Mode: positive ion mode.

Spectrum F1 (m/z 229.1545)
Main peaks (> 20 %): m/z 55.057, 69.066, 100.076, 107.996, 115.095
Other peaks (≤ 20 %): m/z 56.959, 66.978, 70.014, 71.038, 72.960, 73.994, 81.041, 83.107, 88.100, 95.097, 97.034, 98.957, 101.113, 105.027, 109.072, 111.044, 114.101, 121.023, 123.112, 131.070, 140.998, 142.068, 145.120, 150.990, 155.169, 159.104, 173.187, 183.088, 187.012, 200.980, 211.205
Best ion formula, uncertain: C11H21N2O3+. RT = 1244 s

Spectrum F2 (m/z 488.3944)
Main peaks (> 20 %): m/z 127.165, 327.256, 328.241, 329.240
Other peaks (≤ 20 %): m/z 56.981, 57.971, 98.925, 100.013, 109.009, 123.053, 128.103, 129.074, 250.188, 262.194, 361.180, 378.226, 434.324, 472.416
Composition C27H54NO6+; not identified further. A better scan would help confirm this. Some main peaks are unassigned, so the spectrum may be mixed. RT = 1242 s

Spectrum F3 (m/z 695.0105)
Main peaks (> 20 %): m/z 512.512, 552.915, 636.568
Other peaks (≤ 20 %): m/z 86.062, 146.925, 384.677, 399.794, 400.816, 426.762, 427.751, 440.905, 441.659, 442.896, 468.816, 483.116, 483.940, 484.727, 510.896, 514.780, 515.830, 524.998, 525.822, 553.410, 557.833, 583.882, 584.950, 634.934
Likely inorganic or metal-containing ion. RT = 1243 s

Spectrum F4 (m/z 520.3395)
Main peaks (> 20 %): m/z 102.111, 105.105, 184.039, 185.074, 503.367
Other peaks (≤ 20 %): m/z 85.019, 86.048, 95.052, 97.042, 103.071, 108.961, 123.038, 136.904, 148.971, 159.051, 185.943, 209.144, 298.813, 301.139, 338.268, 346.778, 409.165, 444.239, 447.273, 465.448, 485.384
Best ion formula, uncertain: C26H51NO7P+. RT = 1245 s.
Peak formulas, by exact mass: 184.039 = C11H6NO2+; 338.268 = C20H36NO3+

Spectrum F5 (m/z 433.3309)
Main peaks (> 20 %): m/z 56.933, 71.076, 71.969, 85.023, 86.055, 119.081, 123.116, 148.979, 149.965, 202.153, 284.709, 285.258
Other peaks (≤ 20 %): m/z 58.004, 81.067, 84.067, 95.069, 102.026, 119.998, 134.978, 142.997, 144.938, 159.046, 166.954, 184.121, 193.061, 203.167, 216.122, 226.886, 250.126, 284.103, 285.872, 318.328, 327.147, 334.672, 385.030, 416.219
Best ion formula, uncertain: C27H45O4+. Some main peaks are unassigned, so the spectrum may be mixed. RT = 1243 s

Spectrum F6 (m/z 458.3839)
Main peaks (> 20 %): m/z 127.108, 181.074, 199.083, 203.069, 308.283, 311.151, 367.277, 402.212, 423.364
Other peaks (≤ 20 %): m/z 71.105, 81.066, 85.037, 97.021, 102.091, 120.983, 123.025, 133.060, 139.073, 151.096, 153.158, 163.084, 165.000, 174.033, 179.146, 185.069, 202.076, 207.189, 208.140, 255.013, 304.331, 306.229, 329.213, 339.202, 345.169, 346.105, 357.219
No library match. Formula: undetermined. RT = 1244 s

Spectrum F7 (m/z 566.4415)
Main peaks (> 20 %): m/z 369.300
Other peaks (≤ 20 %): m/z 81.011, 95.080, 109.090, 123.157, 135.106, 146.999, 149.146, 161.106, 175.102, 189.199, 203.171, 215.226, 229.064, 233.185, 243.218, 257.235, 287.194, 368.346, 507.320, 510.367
[M+NH4]+ of C33H56O6; a weak lead is cholesteryl galactoside, CC(C)CCCC(C)C1CCC2C3CC=C4CC(OC5OC(CO)C(O)C(O)C5O)CCC4(C)C3CCC12C or something close to it. A better scan would help confirm this. RT = 1244 s.
Structure candidates for C33H56O6 [M+NH4]+, most likely first: cholesteryl galactoside, CC(C)CCCC(C)C1CCC2C3CC=C4CC(OC5OC(CO)C(O)C(O)C5O)CCC4(C)C3CCC12C 0.36; CC(C)CCCC(C)C1CCC2C3CC=C4C(OC5OC(CO)C(O)C(O)C5O)CCCC4(C)C3CCC12C 0.04; CC(C)CCCC(C)C1CCC2C3CC=C4CC(OCC(=O)OC(CO)(CO)CO)CCC4(C)C3CCC12C 0.03; something else 0.57
Peak formulas, by exact mass: 369.300 = C22H41O4+

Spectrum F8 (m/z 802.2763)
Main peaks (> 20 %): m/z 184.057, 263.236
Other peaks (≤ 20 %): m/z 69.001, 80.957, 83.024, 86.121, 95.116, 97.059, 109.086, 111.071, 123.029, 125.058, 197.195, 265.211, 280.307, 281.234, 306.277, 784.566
Best ion formula, uncertain: C35H48NO20+. RT = 1245 s.
Peak formulas, by exact mass: 263.236 = C18H31O+

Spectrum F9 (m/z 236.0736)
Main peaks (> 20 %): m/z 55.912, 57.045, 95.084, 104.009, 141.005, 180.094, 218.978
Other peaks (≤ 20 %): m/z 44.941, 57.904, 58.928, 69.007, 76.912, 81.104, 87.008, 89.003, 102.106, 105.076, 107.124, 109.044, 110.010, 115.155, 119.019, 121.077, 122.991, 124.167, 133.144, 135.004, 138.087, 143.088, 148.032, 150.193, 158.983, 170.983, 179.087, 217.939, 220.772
Best ion formula, uncertain: C12H14NO2S+. A better scan would help confirm this. Some main peaks are unassigned, so the spectrum may be mixed. RT = 1242 s

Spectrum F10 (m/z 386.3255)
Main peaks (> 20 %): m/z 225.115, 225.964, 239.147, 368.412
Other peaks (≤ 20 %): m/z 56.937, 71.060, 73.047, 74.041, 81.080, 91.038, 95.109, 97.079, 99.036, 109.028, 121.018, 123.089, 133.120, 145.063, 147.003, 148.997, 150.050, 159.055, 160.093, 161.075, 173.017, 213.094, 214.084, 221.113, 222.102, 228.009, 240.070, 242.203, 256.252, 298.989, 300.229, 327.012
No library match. Formula: undetermined. RT = 1242 s

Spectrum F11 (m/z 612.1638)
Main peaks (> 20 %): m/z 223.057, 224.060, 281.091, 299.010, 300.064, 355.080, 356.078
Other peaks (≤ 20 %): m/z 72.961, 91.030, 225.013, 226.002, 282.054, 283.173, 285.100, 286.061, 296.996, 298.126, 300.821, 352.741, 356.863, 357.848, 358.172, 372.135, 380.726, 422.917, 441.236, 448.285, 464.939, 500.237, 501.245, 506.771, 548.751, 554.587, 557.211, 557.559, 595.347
Likely siloxane background ion. A better scan would help confirm this. RT = 1244 s

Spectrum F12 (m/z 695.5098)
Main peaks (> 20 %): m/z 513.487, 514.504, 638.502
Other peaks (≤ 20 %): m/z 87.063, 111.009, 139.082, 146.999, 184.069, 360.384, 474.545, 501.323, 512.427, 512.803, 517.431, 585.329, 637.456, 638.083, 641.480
Composition C37H73N2NaO6P+; not identified further. A better scan would help confirm this. RT = 1243 s

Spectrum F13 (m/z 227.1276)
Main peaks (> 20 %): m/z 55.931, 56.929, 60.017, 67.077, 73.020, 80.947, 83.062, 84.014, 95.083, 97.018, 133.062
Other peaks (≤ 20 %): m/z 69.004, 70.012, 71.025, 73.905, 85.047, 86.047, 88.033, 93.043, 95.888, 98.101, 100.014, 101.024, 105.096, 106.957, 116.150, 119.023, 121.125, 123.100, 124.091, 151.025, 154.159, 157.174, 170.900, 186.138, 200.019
Composition C12H19O4+; not identified further. A better scan would help confirm this. Some main peaks are unassigned, so the spectrum may be mixed. RT = 1242 s

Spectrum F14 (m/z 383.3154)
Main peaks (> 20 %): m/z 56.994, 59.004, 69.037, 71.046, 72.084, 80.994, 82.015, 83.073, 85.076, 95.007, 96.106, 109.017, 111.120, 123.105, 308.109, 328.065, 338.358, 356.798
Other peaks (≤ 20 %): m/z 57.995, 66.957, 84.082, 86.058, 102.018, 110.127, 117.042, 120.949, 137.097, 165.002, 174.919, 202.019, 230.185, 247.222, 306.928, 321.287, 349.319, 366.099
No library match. Formula: undetermined. RT = 1245 s

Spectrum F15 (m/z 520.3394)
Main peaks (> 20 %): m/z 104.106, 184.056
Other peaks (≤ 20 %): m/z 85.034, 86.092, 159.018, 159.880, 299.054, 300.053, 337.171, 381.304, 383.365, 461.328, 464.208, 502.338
Best ion formula, uncertain: C26H51NO7P+. RT = 1242 s

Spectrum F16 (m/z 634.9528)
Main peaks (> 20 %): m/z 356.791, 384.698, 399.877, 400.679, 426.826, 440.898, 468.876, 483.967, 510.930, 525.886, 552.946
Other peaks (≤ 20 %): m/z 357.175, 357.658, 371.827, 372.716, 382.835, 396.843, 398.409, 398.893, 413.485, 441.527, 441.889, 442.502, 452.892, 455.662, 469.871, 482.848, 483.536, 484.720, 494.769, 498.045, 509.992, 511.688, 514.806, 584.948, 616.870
Likely inorganic or metal-containing ion. RT = 1245 s

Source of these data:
Species: Homo sapiens
Mass spectrometer: Orbitrap Eclipse
Study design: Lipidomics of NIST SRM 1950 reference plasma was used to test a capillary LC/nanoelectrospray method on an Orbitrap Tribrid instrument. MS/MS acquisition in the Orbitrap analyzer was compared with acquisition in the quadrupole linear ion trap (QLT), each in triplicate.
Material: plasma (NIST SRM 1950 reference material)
Method: MS/MS in quadrupole linear ion trap
Dataset: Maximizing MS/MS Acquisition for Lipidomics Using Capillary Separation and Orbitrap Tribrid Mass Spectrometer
